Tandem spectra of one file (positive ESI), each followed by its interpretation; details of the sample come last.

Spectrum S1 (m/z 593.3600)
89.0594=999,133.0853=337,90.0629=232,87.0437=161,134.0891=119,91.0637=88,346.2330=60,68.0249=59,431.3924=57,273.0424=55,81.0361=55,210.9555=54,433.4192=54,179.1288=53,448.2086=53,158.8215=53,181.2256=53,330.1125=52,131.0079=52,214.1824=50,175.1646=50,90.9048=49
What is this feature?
Fragments with one fitting formula: 133.0853 C6H13O3+, 89.0594 C4H9O2+, 87.0437 C4H7O2+. Eluted at 428 s.

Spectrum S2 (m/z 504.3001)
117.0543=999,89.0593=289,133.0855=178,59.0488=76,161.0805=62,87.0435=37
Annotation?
[M+NH4]+ of C21H42O12, probably COC(=O)COCCOCCOCCOCCOCCOCCOCCOCCOCCO. Likely class: Carboxylic acids and derivatives. Confidence 0.79. Eluted at 441 s.
Candidates for C21H42O12 [M+NH4]+, with the chance of each: 0.79 COC(=O)COCCOCCOCCOCCOCCOCCOCCOCCOCCO; 0.21 something else
Fragment ions: 161.0805 C7H13O4+; 133.0855 C6H13O3+ from *CCOCCOCCO; 117.0543 C5H9O3+; 89.0593 C4H9O2+ from *CCOCCO; 59.0488 C3H7O+

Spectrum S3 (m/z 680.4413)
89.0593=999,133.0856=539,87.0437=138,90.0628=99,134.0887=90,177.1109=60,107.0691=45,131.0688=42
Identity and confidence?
Ion C30H66NO15+, likely [M+NH4]+ of C30H62O15; structure open. Confidence 0.85. Eluted at 444 s.
Candidates for C30H62O15 [M+NH4]+, with the chance of each: 0.43 CCOCCOCCOCCOCCOCCOCCOCCOCCOCCOCCOCCOCCOCCOCCO; 0.17 OCCOCCOCCOCCOCCOCCOCCCCOCCOCCOCCOCCOCCOCCOCCO; 0.40 something else
Fragment ions: 177.1109 C8H17O4+; 133.0856 C6H13O3+; 107.0691 C4H11O3+; 89.0593 C4H9O2+; 87.0437 C4H7O2+

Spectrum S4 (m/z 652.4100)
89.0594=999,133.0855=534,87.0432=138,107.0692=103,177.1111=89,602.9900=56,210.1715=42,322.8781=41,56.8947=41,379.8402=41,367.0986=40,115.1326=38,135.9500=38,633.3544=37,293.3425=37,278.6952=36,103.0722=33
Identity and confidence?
Tentative composition C28H62NO15+. This ion alone may not settle the call. Confidence 0.84. Eluted at 444 s.
Fragment ions: 177.1111 C8H17O4+; 133.0855 C6H13O3+; 107.0692 C4H11O3+; 89.0594 C4H9O2+; 87.0432 C4H7O2+

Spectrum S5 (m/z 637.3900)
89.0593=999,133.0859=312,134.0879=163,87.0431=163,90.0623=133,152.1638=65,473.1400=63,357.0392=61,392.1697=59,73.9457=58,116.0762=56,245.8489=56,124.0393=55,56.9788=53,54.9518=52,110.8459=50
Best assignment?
Tentatively HO-PEG14-OH, OCCOCCOCCOCCOCCOCCOCCOCCOCCOCCOCCOCCOCCOCCO (C28H58O15, [M+H]+). What was isolated is the M+2 isotope of that ion. Confidence 0.62. Eluted at 449 s.

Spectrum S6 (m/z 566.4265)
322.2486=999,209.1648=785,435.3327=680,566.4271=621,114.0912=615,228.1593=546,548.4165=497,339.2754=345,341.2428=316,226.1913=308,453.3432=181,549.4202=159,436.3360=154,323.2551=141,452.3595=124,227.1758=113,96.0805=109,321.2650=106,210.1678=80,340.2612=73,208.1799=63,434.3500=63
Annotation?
Tentative composition C30H56N5O5+. Confidence 0.64. Eluted at 460 s.
Candidates for C30H55N5O5 [M+H]+, with the chance of each: 0.11 O=C1CCCCCNC(=O)CCCCCNC(=O)CCCCCNC(=O)CCCCCNC(=O)CCCCCN1; 0.07 N#CCCCCCNC(=O)CCCCCNC(=O)CCCCCNC(=O)CCCCCNC(=O)CCCCCO (in silico); 0.82 something else
Fragment ions: 566.4271 precursor; 548.4165 C30H54N5O4+ loss of H2O; 453.3432 C24H45N4O4+; 452.3595 C24H46N5O3+; 435.3327 C24H43N4O3+; 341.2428 C18H33N2O4+; 339.2754 C18H35N4O2+; 323.2551 C18H33N3O2+•; 322.2486 C18H32N3O2+; 321.2650 C18H33N4O+; 228.1593 C12H22NO3+; 227.1758 C12H23N2O2+; 226.1913 C12H24N3O+; 209.1648 C12H21N2O+; 208.1799 C12H22N3+; 114.0912 C6H12NO+; 96.0805 C6H10N+

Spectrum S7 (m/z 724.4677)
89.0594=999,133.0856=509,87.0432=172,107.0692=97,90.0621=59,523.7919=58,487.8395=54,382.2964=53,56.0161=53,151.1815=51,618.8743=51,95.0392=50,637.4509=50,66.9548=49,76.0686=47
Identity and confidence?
Fragments with one fitting formula: 133.0856 C6H13O3+, 89.0594 C4H9O2+. Eluted at 462 s.

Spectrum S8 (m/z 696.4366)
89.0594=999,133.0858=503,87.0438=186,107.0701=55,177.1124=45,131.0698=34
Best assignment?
[M+NH4]+ of C30H62O16, probably HO-PEG15-OH, OCCOCCOCCOCCOCCOCCOCCOCCOCCOCCOCCOCCOCCOCCOCCO. Likely class: Organooxygen compounds. Confidence 0.89. Eluted at 471 s.
Candidates for C30H62O16 [M+NH4]+, with the chance of each: 0.89 HO-PEG15-OH, OCCOCCOCCOCCOCCOCCOCCOCCOCCOCCOCCOCCOCCOCCOCCO; 0.11 something else
Fragment ions: 177.1124 C8H17O4+ from *CCOCCOCCOCCO; 133.0858 C6H13O3+ from *CCOCCOCCO; 107.0701 C4H11O3+ from *OCCOCCO; 89.0594 C4H9O2+ from *CCOCCO; 87.0438 C4H7O2+

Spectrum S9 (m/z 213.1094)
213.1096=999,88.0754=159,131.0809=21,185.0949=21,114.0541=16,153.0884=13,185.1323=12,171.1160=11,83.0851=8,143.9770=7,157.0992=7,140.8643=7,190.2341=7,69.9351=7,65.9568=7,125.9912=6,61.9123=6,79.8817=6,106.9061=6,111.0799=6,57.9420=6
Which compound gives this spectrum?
Fragments with one fitting formula: 88.0754 C4H10NO+, 83.0851 C6H11+. Eluted at 473 s.

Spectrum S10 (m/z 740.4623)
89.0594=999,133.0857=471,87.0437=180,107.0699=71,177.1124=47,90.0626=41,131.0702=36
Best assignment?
[M+NH4]+ of C32H66O17, probably HO-PEG16-OH, OCCOCCOCCOCCOCCOCCOCCOCCOCCOCCOCCOCCOCCOCCOCCOCCO. Likely class: Organooxygen compounds. Confidence 0.84. Eluted at 478 s.
Candidates for C32H66O17 [M+NH4]+, with the chance of each: 0.84 HO-PEG16-OH, OCCOCCOCCOCCOCCOCCOCCOCCOCCOCCOCCOCCOCCOCCOCCOCCO; 0.16 something else
Fragment ions: 177.1124 C8H17O4+ from *CCOCCOCCOCCO; 133.0857 C6H13O3+ from *CCOCCOCCO; 107.0699 C4H11O3+ from *OCCOCCO; 89.0594 C4H9O2+ from *CCOCCO; 87.0437 C4H7O2+

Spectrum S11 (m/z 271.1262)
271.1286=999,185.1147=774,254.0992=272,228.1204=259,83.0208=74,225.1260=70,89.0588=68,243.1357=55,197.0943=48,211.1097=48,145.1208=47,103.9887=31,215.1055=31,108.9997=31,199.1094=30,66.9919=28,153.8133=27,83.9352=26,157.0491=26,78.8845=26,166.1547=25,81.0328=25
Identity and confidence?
Precursor loses NH3 to 254.0992, HNCO to 228.1204. Ranked ion formulas (unconfirmed): C10H20N2NaO5+, score 0.22. Eluted at 488 s.

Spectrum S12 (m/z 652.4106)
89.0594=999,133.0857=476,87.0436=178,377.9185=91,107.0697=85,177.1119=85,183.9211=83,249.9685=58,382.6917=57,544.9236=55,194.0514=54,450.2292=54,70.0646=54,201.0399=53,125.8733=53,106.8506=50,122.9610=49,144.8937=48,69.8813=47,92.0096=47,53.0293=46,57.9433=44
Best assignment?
[M+NH4]+ of C28H58O15, probably HO-PEG14-OH, OCCOCCOCCOCCOCCOCCOCCOCCOCCOCCOCCOCCOCCOCCO. Likely class: Organooxygen compounds. Confidence 0.82. Eluted at 492 s.
Candidates for C28H58O15 [M+NH4]+, with the chance of each: 0.82 HO-PEG14-OH, OCCOCCOCCOCCOCCOCCOCCOCCOCCOCCOCCOCCOCCOCCO; 0.18 something else
Fragment ions: 201.0399 C8H9O6+; 177.1119 C8H17O4+ from *CCOCCOCCOCCO; 133.0857 C6H13O3+ from *CCOCCOCCO; 107.0697 C4H11O3+ from *OCCOCCO; 89.0594 C4H9O2+ from *CCOCCO; 87.0436 C4H7O2+

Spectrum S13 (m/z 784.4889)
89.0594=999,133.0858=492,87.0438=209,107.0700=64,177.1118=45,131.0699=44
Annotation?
[M+NH4]+ of C34H70O18, probably HO-PEG17-OH, OCCOCCOCCOCCOCCOCCOCCOCCOCCOCCOCCOCCOCCOCCOCCOCCOCCO. Confidence 0.87. Eluted at 494 s.
Candidates for C34H70O18 [M+NH4]+, with the chance of each: 0.87 HO-PEG17-OH, OCCOCCOCCOCCOCCOCCOCCOCCOCCOCCOCCOCCOCCOCCOCCOCCOCCO; 0.13 something else
Fragment ions: 177.1118 C8H17O4+ from *CCOCCOCCOCCO; 133.0858 C6H13O3+ from *CCOCCOCCO; 131.0699 C6H11O3+; 107.0700 C4H11O3+ from *OCCOCCO; 89.0594 C4H9O2+ from *CCOCCO; 87.0438 C4H7O2+

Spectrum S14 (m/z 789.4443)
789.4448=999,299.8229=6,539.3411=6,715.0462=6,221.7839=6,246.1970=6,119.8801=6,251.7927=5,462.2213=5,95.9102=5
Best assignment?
Ion formula C34H70NaO18+; adduct and structure open. This ion alone may not settle the call. Eluted at 494 s.

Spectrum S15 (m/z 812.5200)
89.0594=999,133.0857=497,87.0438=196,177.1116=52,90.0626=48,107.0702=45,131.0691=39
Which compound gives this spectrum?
Ion C36H78NO18+, likely [M+NH4]+ of C36H74O18; structure open. Confidence 0.89. Eluted at 494 s.
Candidates for C36H74O18 [M+NH4]+, with the chance of each: 0.30 CCC(COCCOCCOCCOCCOCCO)(COCCOCCOCCOCCOCCO)COCCOCCOCCOCCOCCO; 0.05 CCC(COCCOCCOCCOCCO)(COCCOCCOCCOCCO)COCCOCCOCCOCCOCCOCCOCCO (in silico); 0.04 CCC(CO)(COCCOCCOCCOCCOCCOCCOCCO)COCCOCCOCCOCCOCCOCCOCCOCCO (in silico); 0.61 something else
Fragment ions: 177.1116 C8H17O4+; 133.0857 C6H13O3+; 107.0702 C4H11O3+; 89.0594 C4H9O2+; 87.0438 C4H7O2+

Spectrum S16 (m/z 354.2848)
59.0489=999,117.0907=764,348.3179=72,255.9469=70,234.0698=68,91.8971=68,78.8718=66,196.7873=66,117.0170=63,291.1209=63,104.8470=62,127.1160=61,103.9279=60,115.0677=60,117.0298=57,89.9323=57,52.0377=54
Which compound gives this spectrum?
Tentative composition C17H40NO6+. Confidence 0.70. Eluted at 504 s.
Fragment ions: 117.0907 C6H13O2+; 59.0489 C3H7O+

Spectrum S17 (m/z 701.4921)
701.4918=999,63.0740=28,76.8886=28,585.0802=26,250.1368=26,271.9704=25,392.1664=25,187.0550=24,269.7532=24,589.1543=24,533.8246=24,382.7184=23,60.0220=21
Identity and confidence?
Tentative composition C36H66N6NaO6+. This ion alone may not settle the call. Eluted at 507 s.

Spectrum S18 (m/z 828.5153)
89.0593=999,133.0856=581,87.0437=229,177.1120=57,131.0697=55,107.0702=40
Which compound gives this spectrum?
[M+NH4]+ of C36H74O19, probably OCCOCCOCCOCCOCCOCCOCCOCCOCCOCCOCCOCCOCCOCCOCCOCCOCCOCCO. Confidence 0.70. Eluted at 510 s.
Candidates for C36H74O19 [M+NH4]+, with the chance of each: 0.70 OCCOCCOCCOCCOCCOCCOCCOCCOCCOCCOCCOCCOCCOCCOCCOCCOCCOCCO; 0.30 something else
Fragment ions: 177.1120 C8H17O4+ from *CCOCCOCCOCCO; 133.0856 C6H13O3+ from *CCOCCOCCO; 131.0697 C6H11O3+; 107.0702 C4H11O3+ from *OCCOCCO; 89.0593 C4H9O2+ from *CCOCCO; 87.0437 C4H7O2+

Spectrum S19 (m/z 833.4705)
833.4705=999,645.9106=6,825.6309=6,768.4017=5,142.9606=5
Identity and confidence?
Tentative composition C36H74NaO19+. This ion alone may not settle the call. Eluted at 510 s.

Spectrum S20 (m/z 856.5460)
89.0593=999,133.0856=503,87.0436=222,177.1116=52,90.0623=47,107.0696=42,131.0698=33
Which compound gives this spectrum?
Tentative composition C38H82NO19+. Confidence 0.66. Eluted at 511 s.
Candidates for C38H78O19 [M+NH4]+, with the chance of each: 0.08 CCC(CO)(COCCOCCOCCOCCOCCOCCOCCOCCO)COCCOCCOCCOCCOCCOCCOCCOCCO (in silico); 0.04 OCCOCCOCCOCCOCCOCCOCCOCCOCCCCOCCOCCOCCOCCOCCOCCOCCOCCOCCO; 0.88 something else
Fragment ions: 177.1116 C8H17O4+; 133.0856 C6H13O3+; 107.0696 C4H11O3+; 89.0593 C4H9O2+; 87.0436 C4H7O2+

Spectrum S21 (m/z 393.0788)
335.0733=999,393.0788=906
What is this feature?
Ion C16H18NaO10+, likely [M+Na]+ of C16H18O10; structure open. This ion alone may not settle the call. Confidence 0.75. Eluted at 514 s.
Fragment ions: 393.0788 precursor; 335.0733 C14H16NaO8+ loss of C2H2O2

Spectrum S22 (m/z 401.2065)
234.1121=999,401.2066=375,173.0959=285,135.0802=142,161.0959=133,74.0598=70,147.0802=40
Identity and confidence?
Ion C22H29N2O5+, likely [M+H]+ of C22H28N2O5; structure open. Confidence 0.88. Eluted at 514 s.
Candidates for C22H28N2O5 [M+H]+, with the chance of each: 0.20 CC(Cc1ccc(OCC2CNC(=O)O2)cc1)NCC(O)COc1ccccc1 (in silico); 0.80 something else
Fragment ions: 401.2066 precursor; 234.1121 C13H16NO3+; 173.0959 C12H13O+; 161.0959 C11H13O+; 147.0802 C10H11O+; 135.0802 C9H11O+; 74.0598 C3H8NO+

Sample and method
Source given for the study: environmental samples
Mass spectrometer: Q Exactive
Preparation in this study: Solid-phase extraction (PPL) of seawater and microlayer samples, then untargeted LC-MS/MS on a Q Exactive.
Setting: seaspray mesocosm
Extract: solid-phase extraction (PPL)
Material: sea surface microlayer
Dataset: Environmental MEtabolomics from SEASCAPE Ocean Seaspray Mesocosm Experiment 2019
